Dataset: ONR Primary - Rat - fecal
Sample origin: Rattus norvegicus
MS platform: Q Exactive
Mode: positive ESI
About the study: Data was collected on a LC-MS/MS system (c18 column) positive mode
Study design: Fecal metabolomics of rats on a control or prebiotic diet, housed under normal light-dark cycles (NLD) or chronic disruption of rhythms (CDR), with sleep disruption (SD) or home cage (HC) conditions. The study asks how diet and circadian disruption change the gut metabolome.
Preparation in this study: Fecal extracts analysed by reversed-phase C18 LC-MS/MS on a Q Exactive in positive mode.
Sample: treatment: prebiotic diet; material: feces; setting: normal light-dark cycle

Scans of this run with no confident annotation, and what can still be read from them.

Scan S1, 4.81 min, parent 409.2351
{"ions": [[69.070, 32, "C5H9+"], [95.085, 29, "C7H11+"], [105.070, 45, "C8H9+"], [109.101, 38, "C8H13+"], [121.101, 32, "C9H13+"], [133.101, 37, "C10H13+"], [135.118, 29, "C10H15+"], [147.117, 60, "C11H15+"], [159.117, 47, "C12H15+"], [161.133, 39, "C12H17+"], [183.186, 24], [209.133, 24, "C16H17+"], [255.210, 26, "C19H27+"], [273.183, 29, "C16H26NaO2+"], [292.788, 23], [354.254, 30], [355.263, 142], [409.236, 999, "precursor"]]}
Best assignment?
Likely formula C24H34O4 ([M+Na]+, ion C24H34NaO4+). Confidence 0.70.
Candidates for C24H34O4 [M+Na]+, with the chance of each: Bufalin, CC12CCC(O)CC1CCC1C2CCC2(C)C(c3ccc(=O)oc3)CCC12O, p=33%; CC12CCC3(CC1=CCC1C2CCC2(C)C1CCC21CCC(=O)O1)OCCO3, p=4%; not listed, p=63%

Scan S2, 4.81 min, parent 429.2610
{"ions": [[72.081, 374], [81.070, 44, "C6H9+"], [91.054, 187, "C7H7+"], [93.070, 43, "C7H9+"], [95.086, 127, "C7H11+"], [107.086, 69, "C8H11+"], [109.102, 67, "C8H13+"], [119.086, 56, "C9H11+"], [121.101, 41, "C9H13+"], [123.116, 48, "C9H15+"], [145.102, 76, "C11H13+"], [147.117, 41, "C11H15+"], [157.102, 60, "C12H13+"], [159.117, 46, "C12H15+"], [161.133, 57, "C12H17+"], [393.278, 43], [411.288, 65], [429.261, 999, "precursor"]]}
Identity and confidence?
Likely formula C24H38O5 ([M+Na]+, ion C24H38NaO5+). A better scan would help confirm this. Confidence 0.78.
Candidates for C24H38O5 [M+Na]+, with the chance of each: 3-alpha-7-beta-12-keto, CC(CCC(=O)O)C1CCC2C3C(O)CC4CC(O)CCC4(C)C3CC(=O)C12C, p=12%; not listed, p=88%

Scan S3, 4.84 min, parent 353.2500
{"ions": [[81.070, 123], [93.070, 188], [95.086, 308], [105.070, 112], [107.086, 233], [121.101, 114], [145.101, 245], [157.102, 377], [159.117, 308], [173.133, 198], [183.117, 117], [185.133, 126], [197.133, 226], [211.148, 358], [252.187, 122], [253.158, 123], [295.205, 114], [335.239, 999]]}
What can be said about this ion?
Neutral losses: H2O to 335.239. Low-mass fragments fit 173.133 C13H17+, 157.102 C12H13+, 145.101 C11H13+, 121.101 C9H13+, 107.086 C8H11+, 105.070 C8H9+, 95.086 C7H11+, 93.070 C7H9+, 81.070 C6H9+.

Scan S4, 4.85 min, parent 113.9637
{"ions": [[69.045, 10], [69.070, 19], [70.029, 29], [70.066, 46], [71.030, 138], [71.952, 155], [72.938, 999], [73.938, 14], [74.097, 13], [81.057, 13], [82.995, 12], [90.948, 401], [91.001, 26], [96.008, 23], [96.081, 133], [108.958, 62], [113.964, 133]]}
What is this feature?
Likely iron adduct ion: FeC2H4NO+. Confidence 0.97.

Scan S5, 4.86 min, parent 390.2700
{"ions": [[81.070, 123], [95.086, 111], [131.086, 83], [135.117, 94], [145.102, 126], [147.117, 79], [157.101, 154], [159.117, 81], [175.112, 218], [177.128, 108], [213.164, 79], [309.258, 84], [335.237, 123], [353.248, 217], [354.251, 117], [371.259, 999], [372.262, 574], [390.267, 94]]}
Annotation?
Likely formula C24H36O4 ([M+H]+, ion C24H37O4+). Likely class: Steroids and steroid derivatives. The selected precursor is its M+1 isotope peak. Confidence 0.77.

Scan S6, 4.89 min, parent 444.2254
{"ions": [[69.070, 25], [81.070, 26], [91.912, 35], [95.086, 38, "C7H11+"], [109.101, 42, "C8H13+"], [119.095, 25], [121.101, 26], [130.065, 135, "C9H8N+"], [148.073, 252, "C7H11NNaO+"], [149.096, 47, "C10H13O+"], [202.084, 802, "C10H13NNaO2+"], [203.088, 49], [315.167, 428, "C16H24N2NaO3+"], [319.140, 27], [327.169, 152, "C17H24N2NaO3+"], [403.820, 29], [409.312, 29], [444.226, 999, "precursor"]]}
Which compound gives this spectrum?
Best ion formula, uncertain: C25H31N3NaO3+. Confidence 0.89.

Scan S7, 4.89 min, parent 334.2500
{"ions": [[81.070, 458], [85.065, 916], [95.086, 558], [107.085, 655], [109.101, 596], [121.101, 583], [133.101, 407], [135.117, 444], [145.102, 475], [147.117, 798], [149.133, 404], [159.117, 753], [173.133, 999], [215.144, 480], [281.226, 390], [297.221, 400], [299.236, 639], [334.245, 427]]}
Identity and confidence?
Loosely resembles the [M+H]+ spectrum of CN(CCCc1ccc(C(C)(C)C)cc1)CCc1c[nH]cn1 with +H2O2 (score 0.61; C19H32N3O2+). Low-mass fragments fit 173.133 C13H17+, 159.117 C12H15+, 149.133 C11H17+, 147.117 C11H15+, 145.102 C11H13+, 135.117 C10H15+, 133.101 C10H13+, 121.101 C9H13+, 109.101 C8H13+, 107.085 C8H11+, 95.086 C7H11+, 85.065 C5H9O+, 81.070 C6H9+.

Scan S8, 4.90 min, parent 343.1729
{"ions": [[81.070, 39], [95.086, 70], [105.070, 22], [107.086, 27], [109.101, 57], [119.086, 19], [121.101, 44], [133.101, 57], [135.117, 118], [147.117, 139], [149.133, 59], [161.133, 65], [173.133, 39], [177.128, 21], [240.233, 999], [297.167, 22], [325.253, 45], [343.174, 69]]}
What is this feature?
Low-mass fragments fit 161.133 C12H17+, 149.133 C11H17+, 147.117 C11H15+, 135.117 C10H15+, 133.101 C10H13+, 109.101 C8H13+, 95.086 C7H11+.

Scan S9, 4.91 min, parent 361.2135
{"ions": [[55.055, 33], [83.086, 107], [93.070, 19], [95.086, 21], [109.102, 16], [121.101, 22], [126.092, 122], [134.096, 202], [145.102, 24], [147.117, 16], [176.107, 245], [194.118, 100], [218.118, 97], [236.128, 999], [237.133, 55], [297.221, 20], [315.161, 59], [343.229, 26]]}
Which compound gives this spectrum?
Formula candidates: C20H29N2O4+ (score 0.10, explains 85%). Low-mass fragments fit 134.096 C9H12N+, 126.092 C7H12NO+, 83.086 C6H11+.

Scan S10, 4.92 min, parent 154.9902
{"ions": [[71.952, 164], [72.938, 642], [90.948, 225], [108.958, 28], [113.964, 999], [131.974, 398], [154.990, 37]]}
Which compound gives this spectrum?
Likely inorganic or metal-containing ion. Confidence 0.80.

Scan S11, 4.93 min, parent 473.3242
{"ions": [[75.015, 30], [81.070, 45, "C6H9+"], [91.914, 38], [93.070, 33, "C7H9+"], [95.086, 70, "C7H11+"], [107.086, 59, "C8H11+"], [109.101, 153, "C8H13+"], [119.086, 30, "C9H11+"], [121.102, 112, "C9H13+"], [135.117, 50, "C10H15+"], [145.101, 34, "C11H13+"], [149.096, 34, "C10H13O+"], [159.117, 47, "C12H15+"], [177.127, 30, "C12H17O+"], [187.148, 32, "C14H19+"], [431.277, 323, "C24H40NaO5+ (C3H6 lost)"], [432.279, 232], [473.326, 999, "precursor"]]}
What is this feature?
Best ion formula, uncertain: C27H46NaO5+. Confidence 0.54.
Candidates for C27H46O5 [M+Na]+, with the chance of each: CC(C)OC(=O)CCC(C)C1CCC2C3C(O)C(O)C4CC(O)CCC4(C)C3CCC12C, p=30%; CCCOC(=O)CCC(C)C1CCC2C3C(O)CC4CC(O)CCC4(C)C3CC(O)C12C, p=4%; CC(C)OC1CC2CC(O)CCC2(C)C2CC(O)C3(C)C(C(C)CCC(=O)O)CCC3C12, p=3%; CC(C)OC(=O)CCC(C)C1CCC2C3C(O)CC4CC(O)CCC4(C)C3CC(O)C12C, p=3%; not listed, p=60%

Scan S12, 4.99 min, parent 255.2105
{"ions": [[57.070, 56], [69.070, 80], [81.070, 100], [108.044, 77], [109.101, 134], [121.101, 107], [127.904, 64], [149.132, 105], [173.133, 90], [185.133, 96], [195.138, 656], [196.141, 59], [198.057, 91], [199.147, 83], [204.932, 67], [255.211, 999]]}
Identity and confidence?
Best ion formula, uncertain: C19H27+. A better scan would help confirm this.

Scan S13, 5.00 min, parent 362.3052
{"ions": [[58.066, 185, "C3H8N+"], [91.054, 485, "C7H7+"], [92.058, 16], [270.243, 244, "C16H32NO2+ (C7H8 lost)"], [271.246, 16], [362.306, 999, "precursor"]]}
What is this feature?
[M]+ of C23H40NO2; probably C[N+](C)(CCCCCCCCCCCCCC(=O)O)Cc1ccccc1 or a near isomer. Likely class: Benzene and substituted derivatives. Confidence 0.77.
Candidates for C23H40NO2 [M]+, with the chance of each: C[N+](C)(CCCCCCCCCCCCCC(=O)O)Cc1ccccc1, p=77%; not listed, p=23%

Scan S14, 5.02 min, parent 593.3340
{"ions": [[79.084, 13], [124.076, 30], [134.096, 25], [136.112, 246, "C9H14N+"], [138.091, 14], [140.068, 25], [168.066, 32], [180.102, 999, "C10H14NO2+"], [181.106, 26], [259.180, 148, "C16H23N2O+"], [299.175, 147, "C18H23N2O2+"], [300.181, 68, "C15H26NO5+"], [301.155, 145, "C17H21N2O3+"], [303.170, 30], [347.161, 196, "C18H23N2O5+"], [468.248, 33]]}
Identity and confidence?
[M+H]+ of C33H44N4O6; best candidate, uncertain: Urobilinogen, CCC1=C(C)C(Cc2[nH]c(Cc3[nH]c(CC4NC(=O)C(C)=C4CC)c(C)c3CCC(=O)O)c(CCC(=O)O)c2C)NC1=O. Likely class: Tetrapyrroles and derivatives. Confidence 0.61.
Candidates for C33H44N4O6 [M+H]+, with the chance of each: Urobilinogen, CCC1=C(C)C(Cc2[nH]c(Cc3[nH]c(CC4NC(=O)C(C)=C4CC)c(C)c3CCC(=O)O)c(CCC(=O)O)c2C)NC1=O, p=61%; CCC1=C(C)C(Cc2[nH]c(Cc3[nH]c(CC4NC(=O)C(CC)=C4C)c(C)c3CCC(=O)O)c(CCC(=O)O)c2C)NC1=O, p=8%; not listed, p=31%

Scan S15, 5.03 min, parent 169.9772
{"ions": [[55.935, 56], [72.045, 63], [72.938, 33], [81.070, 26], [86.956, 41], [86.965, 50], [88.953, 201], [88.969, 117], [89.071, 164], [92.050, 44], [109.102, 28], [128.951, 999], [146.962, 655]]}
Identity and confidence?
Likely inorganic or metal-containing ion. Confidence 0.80.

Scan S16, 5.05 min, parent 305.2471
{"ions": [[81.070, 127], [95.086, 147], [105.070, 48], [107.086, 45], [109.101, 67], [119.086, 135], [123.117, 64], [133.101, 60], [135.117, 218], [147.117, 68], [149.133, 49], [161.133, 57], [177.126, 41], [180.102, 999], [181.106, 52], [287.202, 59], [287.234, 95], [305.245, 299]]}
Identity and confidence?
The ion is C20H33O2+.

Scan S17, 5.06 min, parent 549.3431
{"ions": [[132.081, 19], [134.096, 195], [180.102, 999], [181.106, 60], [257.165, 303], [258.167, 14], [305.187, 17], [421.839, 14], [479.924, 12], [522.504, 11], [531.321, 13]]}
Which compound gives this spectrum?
Formula candidates: C32H45N4O4+ (score 0.19, explains 82%). Low-mass fragments fit 134.096 C9H12N+.

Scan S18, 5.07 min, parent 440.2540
{"ions": [[81.070, 29], [95.086, 61, "C7H11+"], [107.086, 29], [109.102, 24], [121.102, 25], [122.096, 50, "C8H12N+"], [133.102, 23], [136.112, 327, "C9H14N+"], [149.096, 68, "C10H13O+"], [152.071, 139, "C8H10NO2+"], [159.117, 57, "C12H15+"], [194.082, 180, "C10H12NO3+"], [227.154, 57, "C15H19N2+"], [269.164, 113, "C17H21N2O+"], [287.176, 559, "C17H23N2O2+"], [288.180, 28], [315.170, 999, "C18H23N2O3+"], [316.174, 131]]}
Best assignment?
Best ion formula, uncertain: C25H34N3O4+. The call may need more than this one scan. Confidence 0.64.

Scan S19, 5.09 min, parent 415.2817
{"ions": [[81.071, 59, "C6H9+"], [93.070, 46, "C7H9+"], [95.086, 76, "C7H11+"], [107.086, 54, "C8H11+"], [109.102, 76, "C8H13+"], [121.102, 56, "C9H13+"], [133.102, 51, "C10H13+"], [135.117, 90, "C10H15+"], [145.102, 28, "C11H13+"], [147.117, 94, "C11H15+"], [159.118, 66, "C12H15+"], [161.133, 103, "C12H17+"], [175.149, 51, "C13H19+"], [215.180, 27, "C16H23+"], [255.212, 27, "C19H27+"], [357.280, 301, "C24H37O2+ (H3NaO2 lost)"], [397.310, 97], [415.283, 999, "precursor"]]}
Annotation?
[M+Na]+ of C24H40O4; probably ChenoDeoxyCholic acid, CC(CCC(=O)O)C1CCC2C3C(O)CC4CC(O)CCC4(C)C3CCC12C or a near isomer. Likely class: Steroids and steroid derivatives. Confidence 0.82.
Candidates for C24H40O4 [M+Na]+, with the chance of each: Deoxycholic acid, CC(CCC(=O)O)C1CCC2C3CCC4CC(O)CCC4(C)C3CC(O)C12C, p=30%; CC(CCC(=O)O)C1CCC2C3CCC4CC(O)CCC4(C)C3C(O)CC12C, p=7%; ChenoDeoxyCholic acid, CC(CCC(=O)O)C1CCC2C3C(O)CC4CC(O)CCC4(C)C3CCC12C, p=7%; not listed, p=56%

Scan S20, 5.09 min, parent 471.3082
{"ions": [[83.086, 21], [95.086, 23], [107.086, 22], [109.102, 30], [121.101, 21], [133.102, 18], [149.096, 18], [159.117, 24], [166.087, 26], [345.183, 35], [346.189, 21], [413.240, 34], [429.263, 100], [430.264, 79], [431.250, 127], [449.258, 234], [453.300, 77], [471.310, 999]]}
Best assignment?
Likely formula C27H44O5 ([M+Na]+, ion C27H44NaO5+).

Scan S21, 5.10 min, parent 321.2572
{"ions": [[81.070, 56, "C6H9+"], [95.086, 59, "C7H11+"], [105.070, 68, "C8H9+"], [107.086, 37, "C8H11+"], [109.101, 39, "C8H13+"], [121.101, 37, "C9H13+"], [131.086, 41, "C10H11+"], [145.101, 60, "C11H13+"], [149.133, 47, "C11H17+"], [159.117, 111, "C12H15+"], [173.133, 70, "C13H17+"], [199.149, 38, "C15H19+"], [211.148, 93, "C16H19+"], [225.164, 60, "C17H21+ (C7H12 lost)"], [239.180, 37, "C18H23+ (C6H10 lost)"], [265.195, 81, "C20H25+ (C4H8 lost)"], [279.211, 54, "C21H27+ (C3H6 lost)"], [321.258, 999, "precursor"]]}
Best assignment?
Best ion formula, uncertain: C24H33+. A better scan would help confirm this. Confidence 0.85.
Candidates for C24H36O2 [M+H-2H2O]+, with the chance of each: CC12CCC(O)CC1=CC(O)C1C2CCC2(C)C(C3=CCCC3)CCC12, p=26%; CC#CC(C)(O)C1CCC2C3CC=C4CC(O)CCC4(C)C3CCC21C, p=5%; CC12CCC(C3=CCCC3)CC1=CC(O)C1C2CCC2(C)C(O)CCC12, p=5%; C=CCC1(O)CC2C3CC=C4CC(O)CCC4(C)C3CCC2(C)C1=CC, p=3%; not listed, p=61%

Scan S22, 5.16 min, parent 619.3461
{"ions": [[148.073, 240, "C7H11NNaO+"], [184.074, 29], [202.084, 905, "C10H13NNaO2+"], [203.087, 43], [315.168, 999], [316.171, 74], [327.168, 177, "C17H24N2NaO3+"], [328.170, 16], [619.347, 26, "precursor"]]}
Best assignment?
Likely Stercobilinogen, CCC1C(=O)NC(Cc2[nH]c(Cc3[nH]c(CC4NC(=O)C(C)C4CC)c(C)c3CCC(=O)O)c(CCC(=O)O)c2C)C1C (C33H48N4O6, [M+Na]+). Confidence 0.77.
Candidates for C33H48N4O6 [M+Na]+, with the chance of each: Stercobilinogen, CCC1C(=O)NC(Cc2[nH]c(Cc3[nH]c(CC4NC(=O)C(C)C4CC)c(C)c3CCC(=O)O)c(CCC(=O)O)c2C)C1C, p=77%; not listed, p=23%

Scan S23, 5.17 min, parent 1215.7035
{"ions": [[148.073, 187, "C7H11NNaO+"], [202.084, 828], [203.087, 37], [315.168, 999], [316.171, 51], [327.168, 201], [619.347, 142]]}
Best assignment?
Best ion formula, uncertain: C66H96N8NaO12+. Likely class: Tetrapyrroles and derivatives. Confidence 0.88.
Candidates for C33H48N4O6 [2M+Na]+, with the chance of each: Stercobilinogen, CCC1C(=O)NC(Cc2[nH]c(Cc3[nH]c(CC4NC(=O)C(C)C4CC)c(C)c3CCC(=O)O)c(CCC(=O)O)c2C)C1C, p=30%; not listed, p=70%

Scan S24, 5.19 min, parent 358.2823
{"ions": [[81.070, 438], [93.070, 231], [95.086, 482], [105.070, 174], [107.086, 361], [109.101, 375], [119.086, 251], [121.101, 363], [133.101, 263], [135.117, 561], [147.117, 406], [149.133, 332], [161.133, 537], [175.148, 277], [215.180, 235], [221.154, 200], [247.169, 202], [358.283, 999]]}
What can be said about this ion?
Low-mass fragments fit 161.133 C12H17+, 149.133 C11H17+, 147.117 C11H15+, 135.117 C10H15+, 133.101 C10H13+, 121.101 C9H13+, 119.086 C9H11+, 109.101 C8H13+, 107.086 C8H11+, 105.070 C8H9+, 95.086 C7H11+, 93.070 C7H9+, 81.070 C6H9+.

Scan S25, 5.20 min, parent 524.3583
{"ions": [[93.070, 76, "C7H9+"], [105.070, 43, "C8H9+"], [107.086, 58, "C8H11+"], [109.981, 41], [119.086, 53, "C9H11+"], [145.101, 51, "C11H13+"], [155.086, 50, "C12H11+"], [159.117, 106, "C12H15+"], [162.813, 50], [253.195, 51, "C19H25+"], [453.300, 999, "C29H41O4+ (H9NO3 lost)"], [454.304, 92], [471.311, 254, "C29H43O5+ (2 H2O + NH3 lost)"]]}
Which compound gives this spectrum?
Likely formula C29H46O7 ([M+NH4]+, ion C29H50NO7+). Likely class: Steroids and steroid derivatives. Confidence 0.87.
Candidates for C29H46O7 [M+NH4]+, with the chance of each: CC(CCC(=O)OC1CCCOC1=O)C1CCC2C3C(O)CC4CC(O)CCC4(C)C3CC(O)C12C (in silico), p=7%; COC(=O)CCC(C)C1CCC2C3C(O)CC4CC(O)C(C(C)=O)C(C(C)=O)C4(C)C3CC(O)C12C, p=4%; CC(CCC(=O)OC1CCOC(=O)C1)C1CCC2C3C(O)CC4CC(O)CCC4(C)C3CC(O)C12C (in silico), p=3%; not listed, p=86%
